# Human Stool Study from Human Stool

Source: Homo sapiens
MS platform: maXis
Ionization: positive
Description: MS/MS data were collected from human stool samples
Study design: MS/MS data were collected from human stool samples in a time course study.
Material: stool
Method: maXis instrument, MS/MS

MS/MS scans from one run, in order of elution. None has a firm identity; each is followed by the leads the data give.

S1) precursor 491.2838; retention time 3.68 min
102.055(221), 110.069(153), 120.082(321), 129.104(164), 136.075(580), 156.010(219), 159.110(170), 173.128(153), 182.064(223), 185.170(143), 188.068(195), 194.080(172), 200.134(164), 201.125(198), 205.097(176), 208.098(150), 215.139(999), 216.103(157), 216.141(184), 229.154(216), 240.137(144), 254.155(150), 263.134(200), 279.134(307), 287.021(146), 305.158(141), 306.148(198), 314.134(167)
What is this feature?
By mass alone: 120.082 C8H10N+, 102.055 C4H8NO2+. Possible markers: 120.082 (phenylalanine immonium).

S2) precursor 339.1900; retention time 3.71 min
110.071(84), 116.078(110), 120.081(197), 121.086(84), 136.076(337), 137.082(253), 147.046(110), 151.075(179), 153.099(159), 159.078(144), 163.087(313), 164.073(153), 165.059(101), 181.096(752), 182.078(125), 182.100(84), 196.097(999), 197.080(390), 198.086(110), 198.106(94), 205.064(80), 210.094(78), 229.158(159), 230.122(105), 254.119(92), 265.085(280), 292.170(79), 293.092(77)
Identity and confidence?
Ranked ion formulas (unconfirmed): C17H27N2O5+ (score 0.11, explains 57%). By mass alone: 120.081 C8H10N+. Possible markers: 120.081 (phenylalanine immonium).

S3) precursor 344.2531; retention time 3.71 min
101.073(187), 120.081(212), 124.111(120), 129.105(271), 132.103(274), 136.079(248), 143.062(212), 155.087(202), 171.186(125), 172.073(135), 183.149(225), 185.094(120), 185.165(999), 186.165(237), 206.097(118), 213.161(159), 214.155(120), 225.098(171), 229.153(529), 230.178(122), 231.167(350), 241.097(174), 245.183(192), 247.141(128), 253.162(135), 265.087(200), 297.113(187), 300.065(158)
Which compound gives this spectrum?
Composition C17H34N3O4+; not identified further. A better scan would help confirm this.

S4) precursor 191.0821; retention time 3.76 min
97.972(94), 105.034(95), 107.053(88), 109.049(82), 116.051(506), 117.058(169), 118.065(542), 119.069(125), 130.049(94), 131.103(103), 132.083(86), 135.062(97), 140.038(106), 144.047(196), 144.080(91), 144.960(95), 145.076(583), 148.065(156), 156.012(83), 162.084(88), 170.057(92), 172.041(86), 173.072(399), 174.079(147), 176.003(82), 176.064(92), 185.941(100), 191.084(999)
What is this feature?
Ranked ion formulas (unconfirmed): C10H11N2O2+ (score 0.92, explains 55%). Top candidate: [M+H]+ of C10H10N2O2. If C10H11N2O2+: peaks explained: 173.072 C10H9N2O+, 145.076 C9H9N2+, 118.065 C8H8N+, 116.051 C8H6N+, 105.034 C7H5O+. Losses from the precursor: H2O to 173.072, CH2O2 to 145.076, C2H5NO2 to 116.051.

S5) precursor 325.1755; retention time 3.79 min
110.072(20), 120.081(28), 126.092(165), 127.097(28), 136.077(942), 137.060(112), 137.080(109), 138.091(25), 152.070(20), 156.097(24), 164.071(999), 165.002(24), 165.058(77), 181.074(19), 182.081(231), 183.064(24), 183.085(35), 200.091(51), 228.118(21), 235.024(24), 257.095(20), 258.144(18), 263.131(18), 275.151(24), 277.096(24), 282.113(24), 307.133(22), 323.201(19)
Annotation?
Ion formula probably C16H25N2O5+. The call may need more than this one scan. (p = 0.69).
Fragment ions: 200.091 = C9H14NO4+ (C7H11NO lost); 182.081 = C9H12NO3+ (C7H13NO2 lost); 164.071 = C9H10NO2+ (C7H15NO3 lost); 137.060 = C8H9O2+ (C8H16N2O3 lost); 136.077 = C8H10NO+ (C8H15NO4 lost); 126.092 = C7H12NO+ (C9H13NO4 lost)

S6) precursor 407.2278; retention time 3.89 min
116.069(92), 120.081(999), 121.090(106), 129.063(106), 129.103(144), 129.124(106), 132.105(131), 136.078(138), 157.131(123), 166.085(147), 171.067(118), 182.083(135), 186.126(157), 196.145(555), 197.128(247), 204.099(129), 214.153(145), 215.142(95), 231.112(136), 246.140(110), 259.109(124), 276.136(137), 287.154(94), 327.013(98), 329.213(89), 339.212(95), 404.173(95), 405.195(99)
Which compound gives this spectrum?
Ion formula probably C20H31N4O5+. (p = 0.55).
Possible structures for C20H30N4O5 [M+H]+ (probability): Phe-Gln-Leu, CC(C)CC(NC(=O)C(CCC(N)=O)NC(=O)C(N)Cc1ccccc1)C(=O)O (15%); Gln-Phe-Leu, CC(C)CC(NC(=O)C(Cc1ccccc1)NC(=O)C(N)CCC(N)=O)C(=O)O (12%); Phe-Gln-Ile, CCC(C)C(NC(=O)C(CCC(N)=O)NC(=O)C(N)Cc1ccccc1)C(=O)O (8%); Gln-Phe-Ile, CCC(C)C(NC(=O)C(Cc1ccccc1)NC(=O)C(N)CCC(N)=O)C(=O)O (5%); something else (60%)
Fragment ions: 259.109 = C14H15N2O3+ (C6H16N2O2 lost); 231.112 = C13H15N2O2+ (C7H16N2O3 lost); 197.128 = C10H17N2O2+; 196.145 = C10H18N3O+; 182.083 = C9H12NO3+; 171.067 = C9H7N4+; 166.085 = C9H12NO2+; 129.103 = C6H13N2O+; 120.081 = C8H10N+

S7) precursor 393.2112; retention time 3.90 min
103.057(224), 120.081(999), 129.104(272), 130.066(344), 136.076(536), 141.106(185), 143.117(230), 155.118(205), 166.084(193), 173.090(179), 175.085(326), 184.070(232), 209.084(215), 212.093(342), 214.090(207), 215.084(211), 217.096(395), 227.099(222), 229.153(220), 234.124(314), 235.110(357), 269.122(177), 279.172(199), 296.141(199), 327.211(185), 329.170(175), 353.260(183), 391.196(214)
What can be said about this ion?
Ion formula probably C19H29N4O5+. A better scan would help confirm this. (p = 0.80).
Fragment ions: 296.141 = C17H18N3O2+ (C2H11NO3 lost); 279.172 = C15H23N2O3+ (C4H6N2O2 lost); 234.124 = C12H16N3O2+ (C7H13NO3 lost); 229.153 = C11H21N2O3+ (C8H8N2O2 lost); 217.096 = C12H13N2O2+ (C7H16N2O3 lost); 212.093 = C10H14NO4+ (C9H15N3O lost); 209.084 = C14H11NO+•; 155.118 = C8H15N2O+; 143.117 = C7H15N2O+; 136.076 = C8H10NO+; 130.066 = C9H8N+; 120.081 = C8H10N+

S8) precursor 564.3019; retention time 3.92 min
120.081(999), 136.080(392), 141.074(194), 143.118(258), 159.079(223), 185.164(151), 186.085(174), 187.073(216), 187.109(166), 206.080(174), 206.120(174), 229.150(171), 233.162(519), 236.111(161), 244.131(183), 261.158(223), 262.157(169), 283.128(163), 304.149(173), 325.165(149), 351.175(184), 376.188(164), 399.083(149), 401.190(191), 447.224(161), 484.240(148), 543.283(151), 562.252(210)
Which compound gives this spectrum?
Ion formula probably C27H42N5O8+. (p = 0.63).
Fragment ions: 484.240 = C21H34N5O8+ (C6H8 lost); 447.224 = C22H31N4O6+ (C5H11NO2 lost); 401.190 = C18H29N2O8+ (C9H13N3 lost); 376.188 = C19H26N3O5+ (C8H16N2O3 lost); 351.175 = C14H27N2O8+; 283.128 = C13H19N2O5+; 233.162 = C9H21N4O3+; 187.109 = C8H15N2O3+; 187.073 = C7H11N2O4+; 185.164 = C10H21N2O+; 159.079 = C9H9N3+•; 143.118 = C7H15N2O+; 120.081 = C8H10N+

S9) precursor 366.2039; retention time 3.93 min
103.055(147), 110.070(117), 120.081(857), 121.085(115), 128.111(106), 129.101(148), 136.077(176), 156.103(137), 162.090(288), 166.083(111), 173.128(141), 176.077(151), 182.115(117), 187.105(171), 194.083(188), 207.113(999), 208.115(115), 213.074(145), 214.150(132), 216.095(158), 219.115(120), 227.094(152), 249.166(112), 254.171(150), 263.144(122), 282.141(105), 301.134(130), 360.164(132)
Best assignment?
C18H28N3O5+; most likely C18H27N3O5 as [M+H]+. No structure assigned. A better scan would help confirm this. (p = 0.87).
Possible structures for C18H27N3O5 [M+H]+ (probability): Ser-Phe-Leu, CC(C)CC(NC(=O)C(Cc1ccccc1)NC(=O)C(N)CO)C(=O)O (18%); Ser-Phe-Ile, CCC(C)C(NC(=O)C(Cc1ccccc1)NC(=O)C(N)CO)C(=O)O (12%); something else (70%)
Fragment ions: 216.095 = C17H12+•; 213.074 = C8H11N3O4+•; 207.113 = C11H15N2O2+ (C7H13NO3 lost); 194.083 = C13H10N2+•; 182.115 = C5H16N3O4+ (C13H12O lost); 173.128 = C8H17N2O2+ (C10H11NO3 lost); 166.083 = C4H12N3O4+; 156.103 = C8H14NO2+; 136.077 = C8H10NO+; 120.081 = C8H10N+; 103.055 = C8H7+

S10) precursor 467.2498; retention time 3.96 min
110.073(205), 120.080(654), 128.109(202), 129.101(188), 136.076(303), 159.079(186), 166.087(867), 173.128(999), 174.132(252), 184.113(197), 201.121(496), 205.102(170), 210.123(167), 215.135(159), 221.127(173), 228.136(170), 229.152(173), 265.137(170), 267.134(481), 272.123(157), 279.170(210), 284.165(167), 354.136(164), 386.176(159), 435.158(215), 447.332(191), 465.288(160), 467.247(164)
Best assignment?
C22H35N4O7+; most likely C22H34N4O7 as [M+H]+. No structure assigned. Likely class: Polypeptides. A better scan would help confirm this. (p = 0.90).
Fragment ions: 467.247 = C22H35N4O7+ precursor; 284.165 = C18H22NO2+ (C4H13N3O5 lost); 279.170 = C15H23N2O3+ (C7H12N2O4 lost); 272.123 = C11H18N3O5+ (C11H17NO2 lost); 267.134 = C13H19N2O4+; 221.127 = C12H17N2O2+; 210.123 = C10H16N3O2+; 205.102 = C16H13+; 184.113 = C13H14N+; 173.128 = C8H17N2O2+; 166.087 = C9H12NO2+; 159.079 = C9H9N3+•; 136.076 = C8H10NO+; 129.101 = C6H13N2O+; 120.080 = C8H10N+

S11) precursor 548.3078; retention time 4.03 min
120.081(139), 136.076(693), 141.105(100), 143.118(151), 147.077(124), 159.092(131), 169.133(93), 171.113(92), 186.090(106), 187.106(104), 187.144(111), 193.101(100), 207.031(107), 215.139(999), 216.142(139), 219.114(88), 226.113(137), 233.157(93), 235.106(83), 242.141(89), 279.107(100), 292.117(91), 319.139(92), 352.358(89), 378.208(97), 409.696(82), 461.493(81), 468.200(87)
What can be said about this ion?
Ion formula probably C27H42N5O7+. (p = 0.53).
Fragment ions: 378.208 = C24H28NO3+ (C3H14N4O4 lost); 319.139 = C15H19N4O4+; 279.107 = C12H15N4O4+; 242.141 = C13H16N5+; 226.113 = C5H16N5O5+; 219.114 = C12H15N2O2+; 215.139 = C10H19N2O3+; 193.101 = C15H13+; 187.144 = C9H19N2O2+; 171.113 = C8H15N2O2+; 169.133 = C9H17N2O+; 159.092 = C10H11N2+; 147.077 = C5H11N2O3+; 143.118 = C7H15N2O+; 136.076 = C8H10NO+; 120.081 = C8H10N+

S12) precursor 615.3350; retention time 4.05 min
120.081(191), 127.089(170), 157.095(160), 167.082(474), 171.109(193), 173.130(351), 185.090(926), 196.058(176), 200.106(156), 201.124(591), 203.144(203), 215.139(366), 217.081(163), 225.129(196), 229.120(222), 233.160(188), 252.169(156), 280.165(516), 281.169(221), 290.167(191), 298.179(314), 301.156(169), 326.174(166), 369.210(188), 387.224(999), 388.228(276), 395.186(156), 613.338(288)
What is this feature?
C27H47N6O10+; most likely C27H46N6O10 as [M+H]+. No structure assigned. A better scan would help confirm this. (p = 0.91).
Fragment ions: 326.174 = C20H24NO3+; 301.156 = C17H21N2O3+; 280.165 = C14H22N3O3+; 233.160 = C9H21N4O3+; 229.120 = C11H13N6+; 215.139 = C10H19N2O3+; 203.144 = C14H19O+; 201.124 = C9H17N2O3+; 185.090 = C6H11N5O2+•; 173.130 = C8H17N2O2+; 167.082 = C8H11N2O2+; 120.081 = C8H10N+

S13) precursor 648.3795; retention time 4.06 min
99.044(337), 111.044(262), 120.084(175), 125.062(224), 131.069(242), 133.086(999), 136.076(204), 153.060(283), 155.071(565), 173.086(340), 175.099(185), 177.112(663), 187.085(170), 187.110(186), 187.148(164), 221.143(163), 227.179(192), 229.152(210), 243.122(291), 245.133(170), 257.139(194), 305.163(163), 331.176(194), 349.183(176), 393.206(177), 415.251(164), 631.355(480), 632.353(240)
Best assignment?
Ion formula probably C28H58NO15+. A better scan would help confirm this. (p = 0.89).
Fragment ions: 632.353 = C27H54NO15+ (CH4 lost); 631.355 = C28H55O15+ (NH3 lost); 349.183 = C26H23N+•; 331.176 = C16H27O7+; 305.163 = C17H23NO4+•; 257.139 = C13H21O5+; 245.133 = C19H17+; 243.122 = C12H19O5+; 227.179 = C17H23+; 221.143 = C13H19NO2+•; 187.148 = C14H19+; 187.110 = C13H15O+; 177.112 = C8H17O4+; 175.099 = C11H13NO+•; 155.071 = C8H11O3+; 133.086 = C6H13O3+; 131.069 = C6H11O3+; 111.044 = C6H7O2+; 99.044 = C5H7O2+

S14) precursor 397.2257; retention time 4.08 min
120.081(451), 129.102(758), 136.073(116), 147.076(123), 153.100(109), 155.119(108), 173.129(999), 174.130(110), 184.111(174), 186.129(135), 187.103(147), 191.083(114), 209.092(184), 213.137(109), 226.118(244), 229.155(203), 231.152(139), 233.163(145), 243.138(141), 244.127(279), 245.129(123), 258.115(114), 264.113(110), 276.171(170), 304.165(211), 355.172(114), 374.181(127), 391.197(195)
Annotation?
By mass alone: 155.119 C8H15N2O+, 120.081 C8H10N+. Possible markers: 120.081 (phenylalanine immonium).

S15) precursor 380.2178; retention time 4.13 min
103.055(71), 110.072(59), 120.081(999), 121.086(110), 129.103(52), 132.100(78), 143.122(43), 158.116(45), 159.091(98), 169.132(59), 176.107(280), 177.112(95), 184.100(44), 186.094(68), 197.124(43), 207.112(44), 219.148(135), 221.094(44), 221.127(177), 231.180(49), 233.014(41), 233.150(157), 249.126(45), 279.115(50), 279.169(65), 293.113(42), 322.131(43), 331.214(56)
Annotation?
Ion formula probably C19H30N3O5+. (p = 0.53).
Possible structures for C19H29N3O5 [M+H]+ (probability): Phe-Thr-Ile, CCC(C)C(NC(=O)C(NC(=O)C(N)Cc1ccccc1)C(C)O)C(=O)O (14%); Thr-Phe-Leu, CC(C)CC(NC(=O)C(Cc1ccccc1)NC(=O)C(N)C(C)O)C(=O)O (8%); Thr-Phe-Ile, CCC(C)C(NC(=O)C(Cc1ccccc1)NC(=O)C(N)C(C)O)C(=O)O (8%); Phe-Ile-Thr, CCC(C)C(NC(=O)C(N)Cc1ccccc1)C(=O)NC(C(=O)O)C(C)O (4%); something else (66%)
Fragment ions: 293.113 = C14H17N2O5+ (C5H13N lost); 279.169 = C15H23N2O3+ (C4H7NO2 lost); 233.150 = C10H21N2O4+ (C9H9NO lost); 221.127 = C12H17N2O2+ (C7H13NO3 lost); 221.094 = C11H13N2O3+ (C8H17NO2 lost); 219.148 = C13H19N2O+ (C6H11NO4 lost); 207.112 = C11H15N2O2+ (C8H15NO3 lost); 176.107 = C11H14NO+; 159.091 = C10H11N2+; 129.103 = C6H13N2O+; 120.081 = C8H10N+; 110.072 = C5H8N3+; 103.055 = C8H7+

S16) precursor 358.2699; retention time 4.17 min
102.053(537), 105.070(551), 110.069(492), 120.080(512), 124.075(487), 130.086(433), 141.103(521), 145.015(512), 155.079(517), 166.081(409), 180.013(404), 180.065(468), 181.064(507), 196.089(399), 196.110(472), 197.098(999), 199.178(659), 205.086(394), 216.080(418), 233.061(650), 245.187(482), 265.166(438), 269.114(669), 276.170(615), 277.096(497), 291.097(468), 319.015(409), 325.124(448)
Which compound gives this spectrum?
Ion formula probably C18H36N3O4+. A better scan would help confirm this. Much of the strong signal is not assigned to this ion.

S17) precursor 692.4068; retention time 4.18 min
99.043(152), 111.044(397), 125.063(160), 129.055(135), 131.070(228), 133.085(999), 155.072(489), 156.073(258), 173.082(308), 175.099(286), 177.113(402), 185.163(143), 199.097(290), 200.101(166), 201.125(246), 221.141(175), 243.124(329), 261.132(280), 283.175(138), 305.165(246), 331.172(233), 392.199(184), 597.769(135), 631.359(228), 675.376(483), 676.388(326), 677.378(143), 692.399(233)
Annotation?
Ion formula probably C30H62NO16+. Another ion of the same compound would help confirm this. (p = 0.81).
Fragment ions: 692.399 = C30H62NO16+ precursor; 675.376 = C30H59O16+ (NH3 lost); 331.172 = C23H23O2+; 283.175 = C12H27O7+; 261.132 = C12H21O6+; 243.124 = C12H19O5+; 221.141 = C13H19NO2+•; 199.097 = C10H15O4+; 177.113 = C8H17O4+; 175.099 = C11H13NO+•; 173.082 = C8H13O4+; 155.072 = C8H11O3+; 133.085 = C6H13O3+; 131.070 = C6H11O3+; 129.055 = C6H9O3+; 111.044 = C6H7O2+; 99.043 = C5H7O2+

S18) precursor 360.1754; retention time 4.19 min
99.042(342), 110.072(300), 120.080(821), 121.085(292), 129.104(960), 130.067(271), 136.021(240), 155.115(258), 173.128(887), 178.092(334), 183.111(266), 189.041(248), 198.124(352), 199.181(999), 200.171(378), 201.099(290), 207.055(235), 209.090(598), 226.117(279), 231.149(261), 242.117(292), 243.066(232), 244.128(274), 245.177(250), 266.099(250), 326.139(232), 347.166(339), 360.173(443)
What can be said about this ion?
Losses from the precursor: C6H10O5 to 198.124. By mass alone: 120.080 C8H10N+. Possible markers: 120.080 (phenylalanine immonium).

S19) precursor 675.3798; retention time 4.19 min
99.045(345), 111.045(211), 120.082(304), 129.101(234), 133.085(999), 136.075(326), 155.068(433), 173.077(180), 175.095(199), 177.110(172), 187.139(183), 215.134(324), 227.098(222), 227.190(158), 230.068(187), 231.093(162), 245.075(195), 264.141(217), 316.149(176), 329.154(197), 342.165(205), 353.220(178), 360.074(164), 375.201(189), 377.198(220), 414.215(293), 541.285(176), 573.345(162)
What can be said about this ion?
By mass alone: 120.082 C8H10N+, 111.045 C6H7O2+, 99.045 C5H7O2+. Possible markers: 120.082 (phenylalanine immonium).
